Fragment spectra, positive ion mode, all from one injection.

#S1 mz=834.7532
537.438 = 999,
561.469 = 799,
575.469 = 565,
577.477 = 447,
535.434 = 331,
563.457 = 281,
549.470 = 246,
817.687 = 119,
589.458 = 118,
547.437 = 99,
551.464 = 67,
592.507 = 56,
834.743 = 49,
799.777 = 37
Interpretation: The ion is C52H100NO6+. A better scan would help confirm this. Some main peaks are unassigned, so the spectrum may be mixed. tR 27.5 min.

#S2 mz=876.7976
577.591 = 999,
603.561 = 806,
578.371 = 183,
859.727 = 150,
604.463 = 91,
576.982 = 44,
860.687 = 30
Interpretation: The ion is C55H106NO6+. A better scan would help confirm this. Estimated probability 0.96. tR 28.0 min.
Assigned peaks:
- m/z 577.591 C39H77O2+
- m/z 603.561 C39H73NO3+•

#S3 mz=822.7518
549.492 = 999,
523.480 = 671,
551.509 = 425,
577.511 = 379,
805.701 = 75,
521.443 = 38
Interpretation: The ion is C51H100NO6+. A better scan would help confirm this. tR 27.7 min.

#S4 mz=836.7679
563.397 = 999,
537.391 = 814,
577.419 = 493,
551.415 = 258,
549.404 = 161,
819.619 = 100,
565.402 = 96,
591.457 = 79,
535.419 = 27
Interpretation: The ion is C52H102NO6+. A better scan would help confirm this. Some main peaks are unassigned, so the spectrum may be mixed. tR 27.8 min.

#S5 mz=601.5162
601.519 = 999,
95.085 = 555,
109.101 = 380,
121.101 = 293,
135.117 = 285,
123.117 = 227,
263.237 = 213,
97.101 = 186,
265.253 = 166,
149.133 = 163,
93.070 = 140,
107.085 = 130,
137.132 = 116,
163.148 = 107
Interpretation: Likely formula C39H70O5 ([M+H-H2O]+, ion C39H69O4+). Estimated probability 0.85. tR 27.6 min.
Assigned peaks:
- m/z 93.070 C7H9+
- m/z 95.085 C7H11+
- m/z 97.101 C7H13+
- m/z 107.085 C8H11+
- m/z 109.101 C8H13+
- m/z 121.101 C9H13+
- m/z 123.117 C9H15+
- m/z 135.117 C10H15+
- m/z 137.132 C10H17+
- m/z 149.133 C11H17+
- m/z 163.148 C12H19+
- m/z 263.237 C18H31O+
- m/z 265.253 C18H33O+
- m/z 601.519 C39H69O4+ precursor

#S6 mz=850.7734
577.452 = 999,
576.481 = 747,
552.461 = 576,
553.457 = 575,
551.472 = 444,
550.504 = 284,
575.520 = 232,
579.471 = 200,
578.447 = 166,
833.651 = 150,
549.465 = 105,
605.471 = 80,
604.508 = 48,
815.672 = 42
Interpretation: The ion is C53H102NO6+. What was isolated is the M+2 isotope of that ion. tR 27.7 min.

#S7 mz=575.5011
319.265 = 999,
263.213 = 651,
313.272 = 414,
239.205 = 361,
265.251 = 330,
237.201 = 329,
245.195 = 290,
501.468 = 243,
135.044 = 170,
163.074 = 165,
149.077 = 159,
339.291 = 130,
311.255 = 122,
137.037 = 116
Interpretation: Best ion formula, uncertain: C37H67O4+. A better scan would help confirm this. tR 27.6 min.

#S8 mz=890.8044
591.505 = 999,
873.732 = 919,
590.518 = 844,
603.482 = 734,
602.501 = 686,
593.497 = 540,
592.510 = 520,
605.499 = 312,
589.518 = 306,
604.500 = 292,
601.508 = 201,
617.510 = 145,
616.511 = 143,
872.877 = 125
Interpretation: Best ion formula, uncertain: C56H106NO6+. What was isolated is the M+2 isotope of that ion. tR 27.9 min.

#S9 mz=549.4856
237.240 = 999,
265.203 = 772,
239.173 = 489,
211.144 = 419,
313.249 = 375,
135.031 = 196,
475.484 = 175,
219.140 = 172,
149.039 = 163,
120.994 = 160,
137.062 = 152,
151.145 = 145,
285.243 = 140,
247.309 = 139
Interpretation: The ion is C35H65O4+. A better scan would help confirm this. Some main peaks are unassigned, so the spectrum may be mixed. tR 27.6 min.

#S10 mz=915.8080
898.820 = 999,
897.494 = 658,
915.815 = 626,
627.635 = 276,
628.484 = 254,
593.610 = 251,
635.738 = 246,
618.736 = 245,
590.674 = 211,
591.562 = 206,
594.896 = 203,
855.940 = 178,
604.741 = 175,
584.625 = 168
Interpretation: Best ion formula, uncertain: C57H107N2O6+. Another ion of the same compound would help confirm this. tR 27.6 min.

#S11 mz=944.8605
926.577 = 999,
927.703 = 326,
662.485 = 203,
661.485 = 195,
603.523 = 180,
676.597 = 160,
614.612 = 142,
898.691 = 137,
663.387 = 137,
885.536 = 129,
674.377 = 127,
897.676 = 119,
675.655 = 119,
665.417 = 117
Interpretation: Best ion formula, uncertain: C60H114NO6+. tR 27.7 min.

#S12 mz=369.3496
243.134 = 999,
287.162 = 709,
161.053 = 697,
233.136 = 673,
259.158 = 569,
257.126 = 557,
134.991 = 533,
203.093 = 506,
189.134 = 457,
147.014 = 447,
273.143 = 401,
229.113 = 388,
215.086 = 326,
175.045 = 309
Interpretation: The ion is C27H45+. A better scan would help confirm this. Some main peaks are unassigned, so the spectrum may be mixed. tR 27.7 min.

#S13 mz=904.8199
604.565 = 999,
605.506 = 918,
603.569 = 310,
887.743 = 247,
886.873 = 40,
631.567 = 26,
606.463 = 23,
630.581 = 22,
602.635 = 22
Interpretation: Best ion formula, uncertain: C57H108NO6+. What was isolated is the M+2 isotope of that ion. Estimated probability 0.78. tR 28.0 min.

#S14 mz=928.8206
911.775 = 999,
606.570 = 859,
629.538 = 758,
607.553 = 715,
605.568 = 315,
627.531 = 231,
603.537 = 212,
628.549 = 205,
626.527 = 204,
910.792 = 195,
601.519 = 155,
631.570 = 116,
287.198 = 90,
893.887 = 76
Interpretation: Best ion formula, uncertain: C59H108NO6+. What was isolated is the M+2 isotope of that ion. tR 28.0 min.

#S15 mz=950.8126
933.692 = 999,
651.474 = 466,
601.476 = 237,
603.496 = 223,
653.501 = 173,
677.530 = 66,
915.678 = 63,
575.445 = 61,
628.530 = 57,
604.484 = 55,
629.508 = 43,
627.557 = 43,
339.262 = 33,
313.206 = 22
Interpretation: Best ion formula, uncertain: C61H108NO6+. Some main peaks are unassigned, so the spectrum may be mixed. tR 27.4 min.

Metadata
Instrument: LTQ Velos ETD
Study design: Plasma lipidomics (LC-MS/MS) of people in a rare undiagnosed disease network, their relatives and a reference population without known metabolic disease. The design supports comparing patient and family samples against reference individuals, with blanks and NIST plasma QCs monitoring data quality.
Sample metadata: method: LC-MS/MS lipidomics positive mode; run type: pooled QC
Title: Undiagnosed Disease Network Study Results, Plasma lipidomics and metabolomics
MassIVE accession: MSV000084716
